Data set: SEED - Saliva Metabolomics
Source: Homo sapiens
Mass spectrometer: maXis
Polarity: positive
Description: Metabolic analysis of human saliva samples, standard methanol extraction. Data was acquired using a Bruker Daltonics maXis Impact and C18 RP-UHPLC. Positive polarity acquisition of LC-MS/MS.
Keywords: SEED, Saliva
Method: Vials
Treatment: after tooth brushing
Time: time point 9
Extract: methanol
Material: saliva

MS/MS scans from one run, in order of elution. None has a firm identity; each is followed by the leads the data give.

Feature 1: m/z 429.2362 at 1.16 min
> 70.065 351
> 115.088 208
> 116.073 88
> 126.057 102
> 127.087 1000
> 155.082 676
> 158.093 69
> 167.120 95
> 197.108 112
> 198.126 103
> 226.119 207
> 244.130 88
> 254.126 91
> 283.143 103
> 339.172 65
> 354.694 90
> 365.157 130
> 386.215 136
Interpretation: By mass alone: 167.120 C9H15N2O+, 115.088 C5H11N2O+, 70.065 C4H8N+. Formula: undetermined. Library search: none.

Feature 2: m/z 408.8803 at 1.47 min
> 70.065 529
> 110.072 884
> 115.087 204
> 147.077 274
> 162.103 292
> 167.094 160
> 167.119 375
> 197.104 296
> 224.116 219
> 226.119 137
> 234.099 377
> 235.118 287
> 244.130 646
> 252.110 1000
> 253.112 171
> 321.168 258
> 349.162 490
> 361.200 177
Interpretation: By mass alone: 115.087 C5H11N2O+, 70.065 C4H8N+. Formula: undetermined. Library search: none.

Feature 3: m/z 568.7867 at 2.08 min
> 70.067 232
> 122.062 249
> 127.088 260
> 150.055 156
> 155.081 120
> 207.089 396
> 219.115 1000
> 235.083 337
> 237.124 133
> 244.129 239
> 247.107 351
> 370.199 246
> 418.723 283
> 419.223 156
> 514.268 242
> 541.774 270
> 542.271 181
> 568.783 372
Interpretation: Precursor loses HCN to 541.774. Formula: undetermined. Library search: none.

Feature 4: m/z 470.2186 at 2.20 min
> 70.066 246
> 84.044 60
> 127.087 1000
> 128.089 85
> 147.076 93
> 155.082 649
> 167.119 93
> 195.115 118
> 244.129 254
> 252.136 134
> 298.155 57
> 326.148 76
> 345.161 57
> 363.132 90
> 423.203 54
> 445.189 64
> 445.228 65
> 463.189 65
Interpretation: By mass alone: 147.076 C5H11N2O3+, 70.066 C4H8N+. Formula: undetermined. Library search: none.

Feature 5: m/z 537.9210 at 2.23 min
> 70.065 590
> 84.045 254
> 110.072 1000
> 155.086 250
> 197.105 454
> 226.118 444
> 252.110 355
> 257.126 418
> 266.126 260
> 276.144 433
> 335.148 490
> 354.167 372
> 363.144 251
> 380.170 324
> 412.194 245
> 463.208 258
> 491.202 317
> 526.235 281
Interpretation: By mass alone: 84.045 C4H6NO+, 70.065 C4H8N+. Formula: undetermined. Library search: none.

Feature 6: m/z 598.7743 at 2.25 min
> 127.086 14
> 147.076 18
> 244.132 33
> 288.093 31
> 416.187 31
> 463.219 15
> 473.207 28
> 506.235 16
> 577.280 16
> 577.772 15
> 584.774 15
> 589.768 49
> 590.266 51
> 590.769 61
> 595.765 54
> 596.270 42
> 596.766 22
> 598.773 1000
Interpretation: By mass alone: 147.076 C5H11N2O3+. Formula: undetermined. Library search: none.

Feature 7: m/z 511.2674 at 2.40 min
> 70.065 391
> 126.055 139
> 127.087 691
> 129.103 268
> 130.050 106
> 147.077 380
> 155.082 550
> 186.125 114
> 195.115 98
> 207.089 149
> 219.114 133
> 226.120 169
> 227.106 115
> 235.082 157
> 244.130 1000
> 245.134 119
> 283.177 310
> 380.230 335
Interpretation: By mass alone: 70.065 C4H8N+. Formula: undetermined. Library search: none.

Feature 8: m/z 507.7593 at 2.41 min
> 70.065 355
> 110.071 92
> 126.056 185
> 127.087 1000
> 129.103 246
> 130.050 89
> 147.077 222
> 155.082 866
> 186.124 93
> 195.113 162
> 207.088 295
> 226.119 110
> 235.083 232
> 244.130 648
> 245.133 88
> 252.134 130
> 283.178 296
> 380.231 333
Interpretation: By mass alone: 130.050 C5H8NO3+, 70.065 C4H8N+. Formula: undetermined. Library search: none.

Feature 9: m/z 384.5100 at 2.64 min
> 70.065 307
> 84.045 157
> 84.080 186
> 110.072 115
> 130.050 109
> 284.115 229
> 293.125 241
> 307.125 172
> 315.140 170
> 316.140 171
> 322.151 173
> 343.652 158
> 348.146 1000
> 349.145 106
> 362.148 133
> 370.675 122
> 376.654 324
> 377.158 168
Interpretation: By mass alone: 84.080 C5H10N+, 84.045 C4H6NO+, 70.065 C4H8N+. Formula: undetermined. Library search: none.

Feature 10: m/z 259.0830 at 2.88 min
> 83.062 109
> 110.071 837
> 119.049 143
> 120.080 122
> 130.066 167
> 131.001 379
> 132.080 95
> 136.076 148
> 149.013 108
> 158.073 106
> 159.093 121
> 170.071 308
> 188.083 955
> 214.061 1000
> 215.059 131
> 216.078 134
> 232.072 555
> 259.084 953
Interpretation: Tentative composition C12H11N4O3+.
Peak assignments: 83.062 C4H7N2+; 119.049 C8H7O+; 130.066 C9H8N+; 159.093 C10H11N2+; 170.071 C10H8N3+; 188.083 C10H10N3O+; 214.061 C11H8N3O2+; 216.078 C11H10N3O2+; 232.072 C11H10N3O3+; 259.084 precursor
Structure candidates for C12H12N4O4 [M+H-H2O]+, most likely first: O=C(NC(Cc1cnc[nH]1)C(=O)O)c1ccc[nH]c1=O (10%); not listed (90%)

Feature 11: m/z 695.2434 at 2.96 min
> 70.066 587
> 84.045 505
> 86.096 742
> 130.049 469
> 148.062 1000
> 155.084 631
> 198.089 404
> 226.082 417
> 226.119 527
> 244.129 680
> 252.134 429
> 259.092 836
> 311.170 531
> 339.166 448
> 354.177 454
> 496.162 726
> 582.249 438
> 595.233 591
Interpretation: By mass alone: 86.096 C5H12N+, 84.045 C4H6NO+, 70.066 C4H8N+. Formula: undetermined. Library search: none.

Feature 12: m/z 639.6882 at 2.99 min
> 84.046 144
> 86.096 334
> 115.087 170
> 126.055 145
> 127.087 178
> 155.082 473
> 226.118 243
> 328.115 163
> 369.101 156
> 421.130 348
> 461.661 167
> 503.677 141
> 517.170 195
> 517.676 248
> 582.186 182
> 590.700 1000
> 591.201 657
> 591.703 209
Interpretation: By mass alone: 115.087 C5H11N2O+, 86.096 C5H12N+, 84.046 C4H6NO+. Formula: undetermined. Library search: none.

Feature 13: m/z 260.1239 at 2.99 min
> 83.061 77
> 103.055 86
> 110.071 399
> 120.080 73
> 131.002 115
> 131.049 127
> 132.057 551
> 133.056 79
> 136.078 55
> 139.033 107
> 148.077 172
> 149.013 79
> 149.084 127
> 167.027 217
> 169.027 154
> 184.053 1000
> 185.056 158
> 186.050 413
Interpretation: By mass alone: 103.055 C8H7+, 83.061 C4H7N2+. Formula: undetermined. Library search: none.

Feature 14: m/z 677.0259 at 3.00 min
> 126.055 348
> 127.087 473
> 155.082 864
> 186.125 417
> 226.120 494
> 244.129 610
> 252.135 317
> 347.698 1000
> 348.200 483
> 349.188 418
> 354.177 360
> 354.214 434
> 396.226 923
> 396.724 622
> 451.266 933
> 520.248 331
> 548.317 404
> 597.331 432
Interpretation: Formula: undetermined. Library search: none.

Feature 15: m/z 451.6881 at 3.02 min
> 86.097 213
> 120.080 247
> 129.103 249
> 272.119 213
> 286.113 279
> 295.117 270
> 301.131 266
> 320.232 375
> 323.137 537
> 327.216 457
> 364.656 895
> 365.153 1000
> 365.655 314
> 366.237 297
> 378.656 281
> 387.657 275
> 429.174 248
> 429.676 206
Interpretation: By mass alone: 86.097 C5H12N+. Formula: undetermined. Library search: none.

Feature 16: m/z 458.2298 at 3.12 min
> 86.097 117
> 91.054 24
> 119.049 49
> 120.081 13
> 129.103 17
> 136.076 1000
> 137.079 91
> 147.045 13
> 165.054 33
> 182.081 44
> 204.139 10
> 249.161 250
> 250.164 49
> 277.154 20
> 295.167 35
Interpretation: Ion C24H32N3O6+, likely [M+H]+ of C24H31N3O6; structure open. Likely class: Polypeptides. A better scan would help confirm this.
Peak assignments: 86.097 C5H12N+; 119.049 C8H7O+; 136.076 C8H10NO+; 182.081 C9H12NO3+; 249.161 C14H21N2O2+
Structure candidates for C24H31N3O6 [M+H]+, most likely first: Tyr-Leu-Tyr, CC(C)CC(NC(=O)C(N)Cc1ccc(O)cc1)C(=O)NC(Cc1ccc(O)cc1)C(=O)O (30%); not listed (70%)

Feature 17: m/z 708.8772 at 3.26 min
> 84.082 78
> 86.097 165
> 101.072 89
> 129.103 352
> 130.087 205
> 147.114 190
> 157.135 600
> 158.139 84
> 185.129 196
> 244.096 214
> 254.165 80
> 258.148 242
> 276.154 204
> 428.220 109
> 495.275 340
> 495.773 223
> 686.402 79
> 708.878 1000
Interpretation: By mass alone: 101.072 C4H9N2O+, 86.097 C5H12N+, 84.082 C5H10N+. Formula: undetermined. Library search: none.

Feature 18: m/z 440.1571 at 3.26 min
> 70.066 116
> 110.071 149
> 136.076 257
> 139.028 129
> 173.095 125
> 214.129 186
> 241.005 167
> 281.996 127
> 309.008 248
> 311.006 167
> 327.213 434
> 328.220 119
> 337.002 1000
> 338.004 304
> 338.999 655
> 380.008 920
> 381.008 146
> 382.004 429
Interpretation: By mass alone: 70.066 C4H8N+. Formula: undetermined. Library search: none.

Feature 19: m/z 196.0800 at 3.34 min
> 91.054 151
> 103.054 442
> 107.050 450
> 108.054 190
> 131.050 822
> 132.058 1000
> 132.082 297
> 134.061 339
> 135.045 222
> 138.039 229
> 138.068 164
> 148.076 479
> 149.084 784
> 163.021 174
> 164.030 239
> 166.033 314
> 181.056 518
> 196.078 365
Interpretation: Precursor loses CH4S to 148.076. Candidate ion formulas, none certain: C10H14NOS+ (85% of fragment height). The first would be C10H13NOS as [M+H]+. Assuming C10H14NOS+: fragment formulas: 166.033 C8H8NOS+, 148.076 C9H10NO+, 138.039 C7H8NS+, 134.061 C8H8NO+, 132.082 C9H10N+, 131.050 C9H7O+, 107.050 C7H7O+, 103.054 C8H7+, 91.054 C7H7+. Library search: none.

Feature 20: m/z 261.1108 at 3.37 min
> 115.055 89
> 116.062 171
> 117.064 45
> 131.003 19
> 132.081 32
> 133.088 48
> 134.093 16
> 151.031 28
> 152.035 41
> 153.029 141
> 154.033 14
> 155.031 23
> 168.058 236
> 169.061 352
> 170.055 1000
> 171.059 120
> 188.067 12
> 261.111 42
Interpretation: By mass alone: 115.055 C9H7+. Formula: undetermined. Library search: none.

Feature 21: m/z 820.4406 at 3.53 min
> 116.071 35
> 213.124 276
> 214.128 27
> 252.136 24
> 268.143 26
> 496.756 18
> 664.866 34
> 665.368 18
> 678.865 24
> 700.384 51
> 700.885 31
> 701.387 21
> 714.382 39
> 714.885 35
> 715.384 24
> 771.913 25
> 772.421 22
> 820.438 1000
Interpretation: By mass alone: 116.071 C5H10NO2+. Formula: undetermined. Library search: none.

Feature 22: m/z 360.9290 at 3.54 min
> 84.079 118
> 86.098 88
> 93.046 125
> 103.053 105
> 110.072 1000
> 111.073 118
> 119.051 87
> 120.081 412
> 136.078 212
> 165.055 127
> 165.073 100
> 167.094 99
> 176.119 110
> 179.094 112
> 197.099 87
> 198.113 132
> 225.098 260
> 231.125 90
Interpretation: By mass alone: 86.098 C5H12N+. Formula: undetermined. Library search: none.

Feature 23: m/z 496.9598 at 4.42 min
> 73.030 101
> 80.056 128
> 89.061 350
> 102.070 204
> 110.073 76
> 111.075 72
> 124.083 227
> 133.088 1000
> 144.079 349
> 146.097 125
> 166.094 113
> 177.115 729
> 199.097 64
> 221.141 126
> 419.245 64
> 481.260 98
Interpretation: By mass alone: 89.061 C4H9O2+, 73.030 C3H5O2+. Formula: undetermined. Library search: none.

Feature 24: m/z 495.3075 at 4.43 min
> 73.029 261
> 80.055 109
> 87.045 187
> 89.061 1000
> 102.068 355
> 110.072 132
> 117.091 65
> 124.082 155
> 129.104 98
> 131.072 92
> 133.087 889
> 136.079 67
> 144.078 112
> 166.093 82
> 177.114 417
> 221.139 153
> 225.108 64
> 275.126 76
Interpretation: By mass alone: 89.061 C4H9O2+, 87.045 C4H7O2+, 73.029 C3H5O2+. Candidate ion formulas, none certain: C26H43N2O7+ (85% of fragment height). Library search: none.

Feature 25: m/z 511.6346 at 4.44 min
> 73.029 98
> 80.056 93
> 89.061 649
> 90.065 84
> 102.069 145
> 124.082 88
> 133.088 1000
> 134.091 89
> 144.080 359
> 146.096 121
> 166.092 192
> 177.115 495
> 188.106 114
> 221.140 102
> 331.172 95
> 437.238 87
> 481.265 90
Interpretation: By mass alone: 89.061 C4H9O2+, 73.029 C3H5O2+. Formula: undetermined. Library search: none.
